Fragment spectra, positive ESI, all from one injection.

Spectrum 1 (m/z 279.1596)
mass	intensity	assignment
55.0542	90	C4H7+
56.9649	287
57.0699	92	C4H9+
79.0541	115	C6H7+
81.0698	95	C6H9+
84.9599	293
91.0542	149	C7H7+
105.0699	103	C8H9+
121.0282	141	C7H5O2+
149.0233	1000	C8H5O3+
163.0275	95
190.9341	195
200.9183	261
219.0567	363
Call: Likely formula C16H22O4 ([M+H]+, ion C16H23O4+). Confidence 0.83. CE 50.
Chance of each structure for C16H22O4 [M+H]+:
Dibutyl phthalate, CCCCOC(=O)c1ccccc1C(=O)OCCCC: 0.24
Diisobutyl phthalate, CC(C)COC(=O)c1ccccc1C(=O)OCC(C)C: 0.09
Octyl hydrogen phthalate, CCCCCCCCOC(=O)c1ccccc1C(=O)O: 0.05
something else: 0.62

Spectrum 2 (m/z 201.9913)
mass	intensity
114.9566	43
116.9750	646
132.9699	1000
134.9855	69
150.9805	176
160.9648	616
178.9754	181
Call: Reads as inorganic or metal-containing ion. Confidence 0.80. CE 20.

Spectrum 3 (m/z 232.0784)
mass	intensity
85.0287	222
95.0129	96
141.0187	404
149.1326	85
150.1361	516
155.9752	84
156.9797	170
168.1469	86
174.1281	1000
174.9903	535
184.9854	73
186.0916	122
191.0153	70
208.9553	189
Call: No formula scored well. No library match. CE 20.

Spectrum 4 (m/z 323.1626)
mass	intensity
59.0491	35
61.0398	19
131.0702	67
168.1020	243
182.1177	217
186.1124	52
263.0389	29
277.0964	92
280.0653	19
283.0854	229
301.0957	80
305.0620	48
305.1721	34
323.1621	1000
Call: Small ions: 131.0702 C6H11O3+, 59.0491 C3H7O+. No formula scored well. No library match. CE 20.

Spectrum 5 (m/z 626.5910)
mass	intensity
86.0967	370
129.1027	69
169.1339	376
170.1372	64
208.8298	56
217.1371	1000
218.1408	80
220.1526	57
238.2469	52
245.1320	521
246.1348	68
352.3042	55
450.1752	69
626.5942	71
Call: Small ions: 169.1339 C9H17N2O+, 129.1027 C6H13N2O+, 86.0967 C5H12N+. No formula scored well. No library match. CE 20.

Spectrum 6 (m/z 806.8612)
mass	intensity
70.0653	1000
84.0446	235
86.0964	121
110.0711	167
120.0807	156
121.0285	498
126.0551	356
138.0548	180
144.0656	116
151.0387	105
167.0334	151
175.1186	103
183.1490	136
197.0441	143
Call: Small ions: 144.0656 C6H10NO3+, 138.0548 C7H8NO2+, 126.0551 C6H8NO2+, 120.0807 C8H10N+, 110.0711 C5H8N3+, 86.0964 C5H12N+, 84.0446 C4H6NO+, 70.0653 C4H8N+. No formula scored well. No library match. CE 60.

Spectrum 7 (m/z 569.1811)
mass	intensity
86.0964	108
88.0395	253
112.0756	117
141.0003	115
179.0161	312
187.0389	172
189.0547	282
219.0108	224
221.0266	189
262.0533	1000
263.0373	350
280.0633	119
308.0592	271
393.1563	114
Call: Small ions: 112.0756 C6H10NO+, 88.0395 C3H6NO2+, 86.0964 C5H12N+. No formula scored well. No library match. CE 40.

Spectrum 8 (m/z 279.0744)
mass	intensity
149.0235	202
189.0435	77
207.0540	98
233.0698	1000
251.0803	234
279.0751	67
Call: Reads as metal adduct ion. Confidence 0.60. CE 20.

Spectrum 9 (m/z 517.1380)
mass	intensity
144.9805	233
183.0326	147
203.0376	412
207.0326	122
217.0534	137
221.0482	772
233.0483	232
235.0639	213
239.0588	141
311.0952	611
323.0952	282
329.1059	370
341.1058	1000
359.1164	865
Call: Reads as metal adduct ion. Confidence 0.60. CE 50.

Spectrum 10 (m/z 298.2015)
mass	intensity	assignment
81.0700	519	C6H9+
84.9596	116
85.0286	1000	C4H5O2+
109.1013	181	C8H13+
136.0617	128
166.1224	110	C10H16NO+
178.2238	68
185.0106	85
200.9188	236
202.8959	75
213.0207	67
213.0797	79
218.9295	85
239.0367	131
Call: Likely formula C16H27NO4 ([M+H]+, ion C16H28NO4+). Likely class: Fatty Acyls. Confidence 0.80. CE 40.

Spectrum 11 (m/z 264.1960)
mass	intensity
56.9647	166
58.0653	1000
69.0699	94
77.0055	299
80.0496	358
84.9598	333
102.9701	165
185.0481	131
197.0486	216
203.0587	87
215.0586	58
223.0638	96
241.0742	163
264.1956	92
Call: Likely formula C16H25NO2 ([M+H]+, ion C16H26NO2+). Some main peaks are unassigned, so the spectrum may be mixed. CE 40.

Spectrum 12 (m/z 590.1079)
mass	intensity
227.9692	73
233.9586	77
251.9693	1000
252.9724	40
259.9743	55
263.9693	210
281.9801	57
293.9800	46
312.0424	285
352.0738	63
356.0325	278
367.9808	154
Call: Reads as inorganic or metal-containing ion. Confidence 0.80. CE 30.

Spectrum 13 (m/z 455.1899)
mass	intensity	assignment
58.0623	41
111.1170	48	C8H15+
111.1433	43
173.0783	142	C6H14NaO4+
261.1470	53	C14H22NaO3+
279.1570	1000	C14H24NaO4+
305.0679	69
324.3024	53
378.8999	46
455.1877	52	C20H32NaO10+ (precursor)
Call: Best ion formula, uncertain: C20H32NaO10+. Another ion of the same compound would help confirm this. Confidence 0.78. CE 30.

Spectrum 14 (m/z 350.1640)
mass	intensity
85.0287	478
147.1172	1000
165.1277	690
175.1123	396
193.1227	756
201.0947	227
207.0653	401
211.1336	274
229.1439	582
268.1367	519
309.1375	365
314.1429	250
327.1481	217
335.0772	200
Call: Precursor loses 2 H2O to 314.1429. Small ions: 165.1277 C11H17O+, 147.1172 C11H15+, 85.0287 C4H5O2+. Candidate ion formulas, none certain: C15H28NO6S+, score 0.33. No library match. CE 30.

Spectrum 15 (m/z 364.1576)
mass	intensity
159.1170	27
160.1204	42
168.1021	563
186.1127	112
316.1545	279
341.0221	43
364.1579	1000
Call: Precursor loses CH4S to 316.1545. Candidate ion formulas, none certain: C19H26NO4S+, score 0.67. If right, neutral C19H25NO4S, [M+H]+. If C19H26NO4S+: main product ions: 316.1545 C18H22NO4+, 186.1127 C9H16NO3+, 168.1021 C9H14NO2+, 159.1170 C12H15+. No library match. CE 20.

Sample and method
Species named by the depositors: Homo sapiens
Dataset: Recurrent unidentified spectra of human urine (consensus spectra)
